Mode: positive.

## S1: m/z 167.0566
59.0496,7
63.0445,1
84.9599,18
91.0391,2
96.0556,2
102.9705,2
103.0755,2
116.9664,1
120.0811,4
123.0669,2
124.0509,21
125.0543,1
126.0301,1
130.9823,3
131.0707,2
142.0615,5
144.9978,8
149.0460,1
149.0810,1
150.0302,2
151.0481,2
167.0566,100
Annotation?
Ion C6H7N4O2+, likely [M+H]+ of C6H6N4O2; structure open. tR 0.5 min.

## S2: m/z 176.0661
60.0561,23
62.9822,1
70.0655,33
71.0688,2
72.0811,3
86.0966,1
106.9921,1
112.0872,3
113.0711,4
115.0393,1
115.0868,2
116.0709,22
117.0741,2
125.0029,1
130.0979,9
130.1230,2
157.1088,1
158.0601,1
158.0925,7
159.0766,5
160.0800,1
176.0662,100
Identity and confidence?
Small ions: 113.0711 C5H9N2O+. Tentative formulas, best first: C5H10N3O4+ 0.19. tR 0.4 min.

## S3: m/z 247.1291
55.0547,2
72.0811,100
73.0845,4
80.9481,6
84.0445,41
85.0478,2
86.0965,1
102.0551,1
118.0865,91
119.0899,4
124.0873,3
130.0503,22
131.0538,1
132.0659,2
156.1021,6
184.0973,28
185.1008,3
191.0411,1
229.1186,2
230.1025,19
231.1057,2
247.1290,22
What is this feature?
[M+H]+ of C10H18N2O5, probably gamma-glutamylvaline, CC(C)C(NC(=O)CCC(N)C(=O)O)C(=O)O. Class: Carboxylic acids and derivatives. tR 0.5 min.
Candidates for C10H18N2O5 [M+H]+, with the chance of each: gamma-glutamylvaline, CC(C)C(NC(=O)CCC(N)C(=O)O)C(=O)O: 0.70; 2-amino-5-[[(1S)-1-carboxybutyl]amino]-5-oxopentanoic acid, CCCC(NC(=O)CCC(N)C(=O)O)C(=O)O: 0.04; other: 0.26
Assigned peaks: m/z 72.0811 C4H10N+ valine immonium; m/z 84.0445 C4H6NO+; m/z 118.0865 C5H12NO2+ (*NC(C(=O)O)C(C)C); m/z 130.0503 C5H8NO3+ (*C(=O)CCC(N)C(=O)O); m/z 156.1021 C8H14NO2+; m/z 184.0973 C9H14NO3+; m/z 230.1025 C10H16NO5+; m/z 247.1290 C10H19N2O5+ precursor

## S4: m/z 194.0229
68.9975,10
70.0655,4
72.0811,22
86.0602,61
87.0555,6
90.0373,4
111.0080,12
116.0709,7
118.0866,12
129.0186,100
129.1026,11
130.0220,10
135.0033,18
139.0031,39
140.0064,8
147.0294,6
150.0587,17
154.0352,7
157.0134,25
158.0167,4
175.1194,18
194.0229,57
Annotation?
Small ions: 129.0186 C5H5O4+, 87.0555 C3H7N2O+, 86.0602 C4H8NO+. tR 0.3 min.

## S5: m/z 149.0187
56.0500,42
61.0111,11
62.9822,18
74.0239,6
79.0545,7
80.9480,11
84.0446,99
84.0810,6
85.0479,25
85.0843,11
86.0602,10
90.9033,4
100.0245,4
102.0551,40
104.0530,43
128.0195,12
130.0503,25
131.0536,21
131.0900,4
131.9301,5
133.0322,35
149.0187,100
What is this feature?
Small ions: 74.0239 C2H4NO2+. tR 0.4 min.

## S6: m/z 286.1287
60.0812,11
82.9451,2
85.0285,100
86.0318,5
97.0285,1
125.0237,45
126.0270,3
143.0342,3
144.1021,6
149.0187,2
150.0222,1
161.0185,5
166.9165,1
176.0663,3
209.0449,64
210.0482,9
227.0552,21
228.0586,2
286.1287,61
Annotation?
[M+H]+ of C13H19NO6; best candidate, uncertain: 5-hydroxymethyl-2-furoylcarnitine, C[N+](C)(C)CC(CC(=O)[O-])OC(=O)c1ccc(CO)o1. tR 0.4 min.
Candidates for C13H19NO6 [M+H]+, with the chance of each: 5-hydroxymethyl-2-furoylcarnitine, C[N+](C)(C)CC(CC(=O)[O-])OC(=O)c1ccc(CO)o1: 0.51; C=C(C(=C)C(=O)OC(CC(=O)[O-])C[N+](C)(C)C)C(=O)O: 0.06; other: 0.43
Assigned peaks: m/z 60.0812 C3H10N+; m/z 85.0285 C4H5O2+; m/z 125.0237 C6H5O3+; m/z 144.1021 C7H14NO2+; m/z 209.0449 C10H9O5+; m/z 227.0552 C10H11O6+; m/z 286.1287 C13H20NO6+ precursor

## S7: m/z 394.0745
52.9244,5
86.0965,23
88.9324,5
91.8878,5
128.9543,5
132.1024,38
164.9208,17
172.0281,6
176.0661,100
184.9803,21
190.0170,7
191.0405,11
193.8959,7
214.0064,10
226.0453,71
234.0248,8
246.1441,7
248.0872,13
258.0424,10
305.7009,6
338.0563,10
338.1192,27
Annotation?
Small ions: 132.1024 C6H14NO2+, 86.0965 C5H12N+. Possible markers: 86.0965 (leucine or isoleucine immonium). tR 0.4 min.

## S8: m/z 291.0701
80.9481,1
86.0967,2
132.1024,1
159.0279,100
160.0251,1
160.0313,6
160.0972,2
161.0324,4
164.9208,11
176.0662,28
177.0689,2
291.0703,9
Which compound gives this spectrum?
[M+Na]+ of C10H12N4O5, probably Inosine, O=c1nc[nH]c2c1ncn2C1OC(CO)C(O)C1O. Class: Purine nucleosides. tR 0.4 min.
Candidates for C10H12N4O5 [M+Na]+, with the chance of each: Inosine, O=c1nc[nH]c2c1ncn2C1OC(CO)C(O)C1O: 0.83; Allopurinol riboside, OCC1OC(n2ncc3c(O)ncnc32)C(O)C1O: 0.03; other: 0.14
Assigned peaks: m/z 159.0279 C5H4N4NaO+; m/z 176.0662 C5H10N3O4+; m/z 291.0703 C10H12N4NaO5+ precursor

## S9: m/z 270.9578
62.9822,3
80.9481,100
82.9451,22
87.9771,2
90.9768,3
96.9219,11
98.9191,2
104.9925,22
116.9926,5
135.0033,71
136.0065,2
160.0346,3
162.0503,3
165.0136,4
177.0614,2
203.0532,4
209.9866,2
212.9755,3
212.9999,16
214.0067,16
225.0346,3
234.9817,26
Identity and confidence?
Likely inorganic or metal-containing ion. This scan alone may not settle the call. tR 0.3 min.

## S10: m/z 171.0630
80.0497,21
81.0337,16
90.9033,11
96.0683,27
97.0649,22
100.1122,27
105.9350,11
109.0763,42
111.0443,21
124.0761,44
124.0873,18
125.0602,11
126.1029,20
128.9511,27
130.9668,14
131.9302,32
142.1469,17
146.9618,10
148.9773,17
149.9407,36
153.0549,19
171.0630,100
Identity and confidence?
Best ion formula, uncertain: C6H12NaO4+. This scan alone may not settle the call. Some main peaks are unassigned, so the spectrum may be mixed. tR 0.5 min.

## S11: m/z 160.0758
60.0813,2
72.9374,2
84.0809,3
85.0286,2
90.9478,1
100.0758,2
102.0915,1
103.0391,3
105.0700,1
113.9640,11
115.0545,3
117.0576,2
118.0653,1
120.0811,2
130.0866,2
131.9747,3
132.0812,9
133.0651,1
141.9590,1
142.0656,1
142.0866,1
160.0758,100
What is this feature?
Composition C10H10NO+; not identified further. tR 0.5 min.

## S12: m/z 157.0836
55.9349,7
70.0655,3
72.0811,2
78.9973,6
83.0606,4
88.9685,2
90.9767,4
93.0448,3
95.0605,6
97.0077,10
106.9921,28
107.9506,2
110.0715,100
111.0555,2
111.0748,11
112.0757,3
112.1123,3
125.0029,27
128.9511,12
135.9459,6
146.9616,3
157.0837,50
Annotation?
Best ion formula, uncertain: C6H14NaO3+. This scan alone may not settle the call. tR 0.5 min.

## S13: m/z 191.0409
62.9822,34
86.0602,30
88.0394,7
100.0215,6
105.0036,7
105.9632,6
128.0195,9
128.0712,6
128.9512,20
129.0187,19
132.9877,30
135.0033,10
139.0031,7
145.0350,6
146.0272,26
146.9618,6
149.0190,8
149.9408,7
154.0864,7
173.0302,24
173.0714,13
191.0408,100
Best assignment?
Likely inorganic or metal-containing ion. This scan alone may not settle the call. tR 0.4 min.

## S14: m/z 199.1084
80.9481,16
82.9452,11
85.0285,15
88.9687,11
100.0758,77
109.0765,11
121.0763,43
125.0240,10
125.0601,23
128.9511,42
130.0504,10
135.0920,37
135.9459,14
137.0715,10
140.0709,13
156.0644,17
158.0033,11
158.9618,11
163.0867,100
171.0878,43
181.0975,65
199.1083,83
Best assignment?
Ion C9H15N2O3+, likely [M+H]+ of C9H14N2O3; structure open. This scan alone may not settle the call. tR 0.5 min.
Candidates for C9H14N2O3 [M+H]+, with the chance of each: 2-Methyl-3-(2',3',4'-trihydroxybutyl)pyrazine, Cc1nccnc1CC(O)C(O)CO: 0.20; 4-(6-methylpyrazin-2-yl)butane-1,2,3-triol, Cc1cncc(CC(O)C(O)CO)n1: 0.14; other: 0.66
Assigned peaks: m/z 85.0285 C4H5O2+; m/z 100.0758 C5H10NO+; m/z 109.0765 C6H9N2+; m/z 121.0763 C7H9N2+; m/z 125.0240 C6H5O3+; m/z 125.0601 C7H9O2+; m/z 130.0504 C5H8NO3+; m/z 135.0920 C8H11N2+; m/z 137.0715 C7H9N2O+; m/z 140.0709 C7H10NO2+; m/z 163.0867 C9H11N2O+; m/z 181.0975 C9H13N2O2+; m/z 199.1083 C9H15N2O3+ precursor

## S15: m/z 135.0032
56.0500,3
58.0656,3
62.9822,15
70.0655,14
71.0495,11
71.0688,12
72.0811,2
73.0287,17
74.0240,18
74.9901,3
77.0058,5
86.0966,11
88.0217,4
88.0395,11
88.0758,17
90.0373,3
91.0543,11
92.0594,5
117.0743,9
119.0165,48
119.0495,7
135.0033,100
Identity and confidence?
Unassigned. tR 0.3 min.

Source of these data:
Organism: Homo sapiens
Instrument: Q Exactive
Study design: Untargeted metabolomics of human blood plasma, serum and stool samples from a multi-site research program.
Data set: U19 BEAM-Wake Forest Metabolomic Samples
